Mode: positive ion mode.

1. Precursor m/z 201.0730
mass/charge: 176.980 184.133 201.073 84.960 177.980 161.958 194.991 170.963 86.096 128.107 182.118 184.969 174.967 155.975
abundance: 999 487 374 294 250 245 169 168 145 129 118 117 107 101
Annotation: No annotation. Elutes at 95 s.

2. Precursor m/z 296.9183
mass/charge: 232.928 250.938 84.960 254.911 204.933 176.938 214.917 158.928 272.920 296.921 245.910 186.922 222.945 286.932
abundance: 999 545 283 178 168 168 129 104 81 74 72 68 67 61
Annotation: Likely inorganic or metal-containing ion. Confidence 0.80. Elutes at 107 s.

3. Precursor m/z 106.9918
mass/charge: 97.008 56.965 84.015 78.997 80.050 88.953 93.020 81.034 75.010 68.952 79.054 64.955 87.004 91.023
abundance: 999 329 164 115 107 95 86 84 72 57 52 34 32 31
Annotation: Mass differences fit CO to 78.997. Elutes at 109 s.

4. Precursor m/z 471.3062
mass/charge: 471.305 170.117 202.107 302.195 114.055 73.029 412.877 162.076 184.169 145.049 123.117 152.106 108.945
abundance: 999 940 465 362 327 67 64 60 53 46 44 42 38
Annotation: Candidate ion formulas, none certain: C24H43N2O7+ 0.65. Assuming C24H43N2O7+: fragments: 302.195 C15H28NO5+, 202.107 C9H16NO4+, 184.169 C11H22NO+, 170.117 C9H16NO2+, 162.076 C6H12NO4+, 145.049 C6H9O4+, 123.117 C9H15+, 114.055 C5H8NO2+, 73.029 C3H5O2+. Elutes at 124 s.

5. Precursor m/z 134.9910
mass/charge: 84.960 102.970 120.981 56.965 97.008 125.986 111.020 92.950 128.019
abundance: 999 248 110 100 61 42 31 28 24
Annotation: Likely inorganic or metal-containing ion. This scan alone may not settle the call. Confidence 0.78. Elutes at 141 s.

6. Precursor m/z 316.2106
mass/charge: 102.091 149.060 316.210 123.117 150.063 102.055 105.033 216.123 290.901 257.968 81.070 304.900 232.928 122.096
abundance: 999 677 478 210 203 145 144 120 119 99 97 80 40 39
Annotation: Ion C16H30NO5+, likely [M+H]+ of C16H29NO5; structure open. Confidence 0.86. Elutes at 142 s.
Candidates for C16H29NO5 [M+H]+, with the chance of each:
- 0.21 COC(=O)CCC(=O)OCCN1C(C)(C)CC(O)CC1(C)C
- 0.06 COC(=O)CCC(=O)OC1CC(C)(C)N(CCO)C(C)(C)C1 (in silico)
- 0.73 something else
Peak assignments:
- 81.070 = C6H9+
- 102.055 = C4H8NO2+
- 102.091 = C5H12NO+
- 105.033 = C7H5O+
- 123.117 = C9H15+
- 149.060 = C9H9O2+
- 216.123 = C10H18NO4+
- 316.210 = C16H30NO5+ (precursor)

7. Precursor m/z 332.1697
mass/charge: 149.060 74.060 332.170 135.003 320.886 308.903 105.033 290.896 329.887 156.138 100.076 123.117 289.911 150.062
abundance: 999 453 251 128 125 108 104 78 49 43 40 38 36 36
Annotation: Tentative composition C15H26NO7+. The call may need more than this one scan. Confidence 0.66. Elutes at 153 s.
Peak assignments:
- 105.033 = C7H5O+
- 149.060 = C9H9O2+
- 156.138 = C9H18NO+
- 332.170 = C15H26NO7+ (precursor)

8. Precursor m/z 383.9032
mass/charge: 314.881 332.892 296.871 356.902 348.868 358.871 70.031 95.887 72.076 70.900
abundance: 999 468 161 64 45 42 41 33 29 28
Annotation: Likely inorganic or metal-containing ion. Confidence 0.80. Elutes at 164 s.

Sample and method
Instrument: Q Exactive
Study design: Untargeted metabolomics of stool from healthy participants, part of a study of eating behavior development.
Run type: blank
Method: C18 RP-UHPLC, Q Exactive, positive mode
Dataset: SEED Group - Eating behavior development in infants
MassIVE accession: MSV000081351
